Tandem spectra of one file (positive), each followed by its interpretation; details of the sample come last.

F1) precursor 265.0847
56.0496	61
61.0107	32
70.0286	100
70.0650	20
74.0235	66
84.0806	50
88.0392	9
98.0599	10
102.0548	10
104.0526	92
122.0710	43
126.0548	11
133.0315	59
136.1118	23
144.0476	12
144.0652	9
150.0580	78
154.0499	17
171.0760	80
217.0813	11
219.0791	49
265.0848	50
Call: Losses from the precursor: CH2O2 to 219.0791, CH4S to 217.0813. [M+H]+ of C9H16N2O5S, probably CSCCC(NC(=O)CC(N)C(=O)O)C(=O)O. Observed at 66 s.
Ranked candidates for C9H16N2O5S [M+H]+: 0.78 CSCCC(NC(=O)CC(N)C(=O)O)C(=O)O | 0.22 none of these

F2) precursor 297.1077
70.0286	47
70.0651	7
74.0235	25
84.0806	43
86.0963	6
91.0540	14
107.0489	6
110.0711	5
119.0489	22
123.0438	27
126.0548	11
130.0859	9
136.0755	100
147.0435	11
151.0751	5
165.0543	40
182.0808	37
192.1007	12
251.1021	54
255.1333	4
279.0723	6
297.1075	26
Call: Losses from the precursor: CH2O2 to 251.1021. Tentatively NC(CC(=O)NC(Cc1ccc(O)cc1)C(=O)O)C(=O)O or a related isomer (C13H16N2O6, [M+H]+). Observed at 69 s.
Ranked candidates for C13H16N2O6 [M+H]+: 0.22 NC(CC(=O)NC(Cc1ccc(O)cc1)C(=O)O)C(=O)O | 0.13 Aspartyltyrosine, NC(CC(=O)O)C(=O)NC(Cc1ccc(O)cc1)C(=O)O | 0.65 none of these

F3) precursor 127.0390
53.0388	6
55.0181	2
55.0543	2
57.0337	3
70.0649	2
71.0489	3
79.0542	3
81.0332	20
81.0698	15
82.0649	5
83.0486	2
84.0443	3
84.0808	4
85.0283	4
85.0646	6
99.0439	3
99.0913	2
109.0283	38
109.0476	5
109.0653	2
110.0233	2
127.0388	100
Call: Losses from the precursor: H2O to 109.0283, CH2O2 to 81.0332, C2H2O3 to 53.0388. By mass alone: 109.0283 C6H5O2+, 81.0332 C5H5O+, 53.0388 C4H5+. Formula: undetermined. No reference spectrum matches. Observed at 102 s.

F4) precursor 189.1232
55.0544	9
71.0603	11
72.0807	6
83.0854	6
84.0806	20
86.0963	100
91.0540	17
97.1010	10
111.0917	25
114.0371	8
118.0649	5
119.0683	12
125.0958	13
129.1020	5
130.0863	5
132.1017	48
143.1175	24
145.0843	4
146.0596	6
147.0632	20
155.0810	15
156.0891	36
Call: Losses from the precursor: CH2O2 to 143.1175. Ion C8H17N2O3+, likely [M+H]+ of C8H16N2O3; structure open. A better scan would help confirm this. Observed at 130 s.
Ranked candidates for C8H16N2O3 [M+H]+: 0.41 Gly-Leu, CC(C)CC(NC(=O)CN)C(=O)O | 0.06 Gly-Ile, CCC(C)C(NC(=O)CN)C(=O)O | 0.53 none of these

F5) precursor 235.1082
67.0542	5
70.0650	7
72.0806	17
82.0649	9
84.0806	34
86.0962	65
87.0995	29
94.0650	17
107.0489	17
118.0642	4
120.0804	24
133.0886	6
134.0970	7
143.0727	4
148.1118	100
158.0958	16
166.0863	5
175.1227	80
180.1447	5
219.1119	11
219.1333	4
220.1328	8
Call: Fragment formulas: 148.1118 C10H14N+, 120.0804 C8H10N+, 107.0489 C7H7O+, 94.0650 C6H8N+, 84.0806 C5H10N+, 72.0806 C4H10N+. Ion formula probably C12H15N2O3+. Observed at 143 s.

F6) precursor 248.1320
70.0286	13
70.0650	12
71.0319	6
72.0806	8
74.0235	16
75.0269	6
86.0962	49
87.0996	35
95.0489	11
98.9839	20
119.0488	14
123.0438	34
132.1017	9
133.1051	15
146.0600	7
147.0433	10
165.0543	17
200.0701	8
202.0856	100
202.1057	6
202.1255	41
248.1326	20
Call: Losses from the precursor: CH2O2 to 202.1255. Composition C10H19N2O5+; not identified further. The selected precursor is its M+1 isotope peak. Observed at 163 s.

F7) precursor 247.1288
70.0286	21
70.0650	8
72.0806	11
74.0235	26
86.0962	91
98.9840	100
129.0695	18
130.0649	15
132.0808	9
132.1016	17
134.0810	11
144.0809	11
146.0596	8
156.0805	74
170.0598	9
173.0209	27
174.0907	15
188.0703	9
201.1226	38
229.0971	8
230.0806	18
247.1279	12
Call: Losses from the precursor: CH2O2 to 201.1226. Composition C10H19N2O5+; not identified further. A better scan would help confirm this. Observed at 189 s.

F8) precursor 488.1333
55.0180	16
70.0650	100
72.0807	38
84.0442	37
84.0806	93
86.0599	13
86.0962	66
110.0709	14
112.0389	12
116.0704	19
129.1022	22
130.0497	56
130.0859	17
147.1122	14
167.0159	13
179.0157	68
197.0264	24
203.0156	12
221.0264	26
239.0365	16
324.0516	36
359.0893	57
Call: Losses from the precursor: C5H7NO3 to 359.0893. By mass alone: 86.0962 C5H12N+, 84.0806 C5H10N+, 70.0650 C4H8N+. Possible markers: 86.0962 (leucine or isoleucine immonium), 84.0806 (lysine or pipecolate immonium), 70.0650 (proline immonium). Candidate ion formulas, none certain: C19H26N3O10S+ (100% of fragment height). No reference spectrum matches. Observed at 190 s.

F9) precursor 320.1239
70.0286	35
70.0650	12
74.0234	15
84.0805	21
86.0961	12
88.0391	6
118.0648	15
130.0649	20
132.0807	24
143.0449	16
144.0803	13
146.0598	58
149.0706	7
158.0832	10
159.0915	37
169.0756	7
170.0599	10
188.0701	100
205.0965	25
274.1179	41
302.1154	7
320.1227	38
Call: Losses from the precursor: CH2O2 to 274.1179. Fragments: 274.1179 C14H16N3O3+, 188.0701 C11H10NO2+, 146.0598 C9H8NO+. Tentatively NC(CC(=O)NC(Cc1c[nH]c2ccccc12)C(=O)O)C(=O)O or a related isomer (C15H17N3O5, [M+H]+). Observed at 197 s.
Ranked candidates for C15H17N3O5 [M+H]+: 0.40 NC(CC(=O)NC(Cc1c[nH]c2ccccc12)C(=O)O)C(=O)O | 0.21 aspartyltryptophan, NC(CC(=O)O)C(=O)NC(Cc1c[nH]c2ccccc12)C(=O)O | 0.39 none of these

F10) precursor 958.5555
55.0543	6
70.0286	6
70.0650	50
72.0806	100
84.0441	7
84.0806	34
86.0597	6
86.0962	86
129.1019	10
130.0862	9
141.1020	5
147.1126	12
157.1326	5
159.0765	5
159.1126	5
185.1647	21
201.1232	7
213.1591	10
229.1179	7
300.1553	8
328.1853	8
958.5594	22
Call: Peaks explained: 185.1647 C10H21N2O+, 147.1126 C6H15N2O2+, 86.0962 C5H12N+, 84.0806 C5H10N+, 72.0806 C4H10N+, 70.0650 C4H8N+. Ion C42H76N11O14+, likely [M+H]+ of C42H75N11O14; structure open. Observed at 228 s.

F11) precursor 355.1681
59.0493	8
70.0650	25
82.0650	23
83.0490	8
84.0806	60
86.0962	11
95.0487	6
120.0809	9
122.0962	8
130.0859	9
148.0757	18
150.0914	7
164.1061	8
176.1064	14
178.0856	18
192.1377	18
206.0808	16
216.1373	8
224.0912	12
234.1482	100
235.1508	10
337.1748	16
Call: By mass alone: 84.0806 C5H10N+, 82.0650 C5H8N+, 70.0650 C4H8N+. Possible markers: 84.0806 (lysine or pipecolate immonium), 70.0650 (proline immonium). Candidate ion formulas, none certain: C17H27N2O4S+ (95% of fragment height). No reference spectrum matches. Observed at 241 s.

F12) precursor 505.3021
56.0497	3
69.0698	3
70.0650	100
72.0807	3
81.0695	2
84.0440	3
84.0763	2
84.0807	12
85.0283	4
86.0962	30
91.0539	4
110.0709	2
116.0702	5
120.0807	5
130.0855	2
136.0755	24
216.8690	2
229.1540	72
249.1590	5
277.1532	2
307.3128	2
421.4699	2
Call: Assigned ions: 229.1540 C11H21N2O3+, 136.0755 C8H10NO+, 86.0962 C5H12N+, 70.0650 C4H8N+. Tentatively CCC(C)C(NC(=O)C1CCCN1C(=O)C(NC(=O)C(N)Cc1ccc(O)cc1)C(C)CC)C(=O)O or a related isomer (C26H40N4O6, [M+H]+). Observed at 251 s.

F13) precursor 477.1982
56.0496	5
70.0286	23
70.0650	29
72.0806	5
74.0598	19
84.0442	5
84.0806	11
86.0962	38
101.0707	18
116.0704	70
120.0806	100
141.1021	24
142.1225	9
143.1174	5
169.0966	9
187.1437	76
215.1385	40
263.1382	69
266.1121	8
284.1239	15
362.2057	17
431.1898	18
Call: By mass alone: 120.0806 C8H10N+, 116.0704 C5H10NO2+, 86.0962 C5H12N+. Possible markers: 120.0806 (phenylalanine immonium), 86.0962 (leucine or isoleucine immonium). Candidate ion formulas, none certain: C22H29N4O8+ (100% of fragment height). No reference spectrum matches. Observed at 261 s.

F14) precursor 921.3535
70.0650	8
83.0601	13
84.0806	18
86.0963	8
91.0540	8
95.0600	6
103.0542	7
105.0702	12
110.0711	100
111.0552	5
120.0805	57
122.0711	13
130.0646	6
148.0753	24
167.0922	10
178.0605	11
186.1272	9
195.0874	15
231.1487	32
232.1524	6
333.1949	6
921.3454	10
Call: Ion C42H53N10O12S+, likely [M+H]+ of C42H52N10O12S; structure open. Observed at 310 s.

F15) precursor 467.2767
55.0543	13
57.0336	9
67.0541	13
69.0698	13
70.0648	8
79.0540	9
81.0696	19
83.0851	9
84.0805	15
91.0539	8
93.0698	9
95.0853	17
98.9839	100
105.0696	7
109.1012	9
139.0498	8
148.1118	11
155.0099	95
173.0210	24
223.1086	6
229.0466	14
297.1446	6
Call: By mass alone: 95.0853 C7H11+, 84.0805 C5H10N+, 81.0696 C6H9+. Possible markers: 84.0805 (lysine or pipecolate immonium). Formula: undetermined. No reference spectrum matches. Observed at 312 s.

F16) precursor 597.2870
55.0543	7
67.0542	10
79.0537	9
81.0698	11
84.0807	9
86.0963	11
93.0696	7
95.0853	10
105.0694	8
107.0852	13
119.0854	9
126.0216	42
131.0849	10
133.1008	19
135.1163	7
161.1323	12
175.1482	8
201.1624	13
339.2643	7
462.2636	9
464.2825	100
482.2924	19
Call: Main product ions: 464.2825 C22H42NO9+, 201.1624 C15H21+, 133.1008 C10H13+, 126.0216 C2H8NO3S+. [M+NH4]+ of C26H45NO9S2; probably Taurochenodeoxycholic acid 3-sulfate, CC(CCC(=O)NCCS(=O)(=O)O)C1CCC2C3C(O)CC4CC(OS(=O)(=O)O)CCC4(C)C3CCC12C or a near isomer. Observed at 314 s.
Ranked candidates for C26H45NO9S2 [M+NH4]+: 0.21 Taurochenodeoxycholic acid 3-sulfate, CC(CCC(=O)NCCS(=O)(=O)O)C1CCC2C3C(O)CC4CC(OS(=O)(=O)O)CCC4(C)C3CCC12C | 0.12 Taurochenodeoxycholic acid 7-sulfate, CC(CCC(=O)NCCS(=O)(=O)O)C1CCC2C3C(OS(=O)(=O)O)CC4CC(O)CCC4(C)C3CCC12C | 0.09 taurodeoxycholic acid 3-sulfate, CC(CCC(=O)NCCS(=O)(=O)O)C1CCC2C3CCC4CC(OS(=O)(=O)O)CCC4(C)C3CC(O)C12C | 0.58 none of these

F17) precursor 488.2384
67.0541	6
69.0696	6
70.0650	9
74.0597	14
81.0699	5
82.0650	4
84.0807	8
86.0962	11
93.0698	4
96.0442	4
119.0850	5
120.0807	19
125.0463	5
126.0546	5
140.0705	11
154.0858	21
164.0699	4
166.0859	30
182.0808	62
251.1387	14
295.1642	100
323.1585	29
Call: By mass alone: 120.0807 C8H10N+, 86.0962 C5H12N+, 74.0597 C3H8NO+. Possible markers: 120.0807 (phenylalanine immonium). Candidate ion formulas, none certain: C25H34N3O7+ (100% of fragment height). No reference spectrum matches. Observed at 315 s.

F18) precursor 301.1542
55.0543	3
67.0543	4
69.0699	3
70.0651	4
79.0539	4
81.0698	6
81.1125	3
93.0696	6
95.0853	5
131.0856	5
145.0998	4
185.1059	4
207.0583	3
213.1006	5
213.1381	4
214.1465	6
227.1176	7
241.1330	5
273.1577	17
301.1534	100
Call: Losses from the precursor: C2H4O2 to 241.1330. Assigned ions: 241.1330 C15H17N2O+, 227.1176 C14H15N2O+, 131.0856 C10H11+, 95.0853 C7H11+, 93.0696 C7H9+, 81.0698 C6H9+. Ion formula probably C17H21N2O3+. Observed at 315 s.

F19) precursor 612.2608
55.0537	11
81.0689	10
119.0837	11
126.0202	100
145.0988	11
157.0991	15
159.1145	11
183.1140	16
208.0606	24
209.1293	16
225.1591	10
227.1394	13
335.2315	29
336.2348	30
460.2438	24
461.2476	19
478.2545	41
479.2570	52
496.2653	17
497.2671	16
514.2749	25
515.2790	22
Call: By mass alone: 81.0689 C6H9+, 55.0537 C4H7+. Formula: undetermined. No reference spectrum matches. Observed at 349 s.

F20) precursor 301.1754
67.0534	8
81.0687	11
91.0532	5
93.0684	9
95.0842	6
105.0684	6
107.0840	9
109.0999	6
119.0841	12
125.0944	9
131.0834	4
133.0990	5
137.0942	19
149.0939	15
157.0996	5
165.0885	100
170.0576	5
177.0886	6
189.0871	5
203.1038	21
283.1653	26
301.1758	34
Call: Losses from the precursor: H2O to 283.1653. By mass alone: 67.0534 C5H7+. Formula: undetermined. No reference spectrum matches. Observed at 360 s.

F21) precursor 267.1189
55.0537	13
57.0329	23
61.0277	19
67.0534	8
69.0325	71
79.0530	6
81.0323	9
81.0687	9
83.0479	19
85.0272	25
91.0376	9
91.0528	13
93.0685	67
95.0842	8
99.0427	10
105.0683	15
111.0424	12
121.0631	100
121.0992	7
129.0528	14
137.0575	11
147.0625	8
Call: By mass alone: 61.0277 C2H5O2+, 57.0329 C3H5O+, 55.0537 C4H7+. Formula: undetermined. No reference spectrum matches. Observed at 367 s.

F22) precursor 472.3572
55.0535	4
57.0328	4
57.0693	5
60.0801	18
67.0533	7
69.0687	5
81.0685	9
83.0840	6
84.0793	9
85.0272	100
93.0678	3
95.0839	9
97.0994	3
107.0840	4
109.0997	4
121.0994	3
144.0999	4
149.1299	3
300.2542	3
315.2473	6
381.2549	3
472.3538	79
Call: By mass alone: 67.0533 C5H7+, 60.0801 C3H10N+. Formula: undetermined. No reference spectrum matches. Observed at 395 s.

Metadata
Sample origin: Mus musculus
Acquired on: Q Exactive
Method: Q Exactive
Material: feces
Strain: C57BL/6J
Dataset: Hyperglycemic Gut Antibiotic Resilience
Accession: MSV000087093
